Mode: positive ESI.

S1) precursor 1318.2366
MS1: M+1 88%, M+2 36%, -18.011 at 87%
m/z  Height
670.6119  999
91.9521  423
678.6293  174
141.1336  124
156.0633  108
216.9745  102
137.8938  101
Tentative composition C84H162N2NaO6+. This ion alone may not settle the call. Some main peaks are unassigned, so the spectrum may be mixed. It comes off at 16.7 min. CE 27.5.

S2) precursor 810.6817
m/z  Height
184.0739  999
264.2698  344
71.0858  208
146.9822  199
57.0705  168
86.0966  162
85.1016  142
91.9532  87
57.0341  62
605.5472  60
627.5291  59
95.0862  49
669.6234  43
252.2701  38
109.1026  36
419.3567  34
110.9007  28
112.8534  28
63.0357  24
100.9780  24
Fragments with one fitting formula: 86.0966 C5H12N+, 85.1016 C6H13+, 71.0858 C5H11+, 57.0705 C4H9+, 57.0341 C3H5O+. Formula: undetermined. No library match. The spectrum may be mixed. It comes off at 16.7 min. CE 27.5.

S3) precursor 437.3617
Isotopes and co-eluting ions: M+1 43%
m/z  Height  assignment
95.0859  999  C7H11+
83.0858  636  C6H11+
81.0702  612  C6H9+
109.1018  497  C8H13+
57.0704  468  C4H9+
437.3634  467  C25H50NaO4+ (precursor)
121.1016  436  C9H13+
71.0859  401  C5H11+
97.1016  391  C7H13+
85.1015  299  C6H13+
67.0545  290  C5H7+
163.1485  275  C12H19+
183.1754  261  C12H23O+
69.0702  257  C5H9+
107.0862  174  C8H11+
55.0547  174  C4H7+
91.9512  162
93.0705  149  C7H9+
139.1131  83  C9H15O+
332.1843  76
111.1173  74  C8H15+
222.8824  71
80.0549  70
59.0572  59
111.0809  58  C7H11O+
A weak lead: MG 22:0, C25H50O4, [M+Na]+. (p = 0.57). It comes off at 16.7 min. CE 27.5.

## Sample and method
Species: Mus musculus
Instrument: Thermo Q Exactive Orbitrap
Treatment: vehicle
Medium: linoleic acid-enriched diet
Material: blood plasma
This injection: sample source: Plasma; diet: LA; chromatography: Reversed phase; Thermo Acclaim C30 (150 x 2.1mm,3um)
Study: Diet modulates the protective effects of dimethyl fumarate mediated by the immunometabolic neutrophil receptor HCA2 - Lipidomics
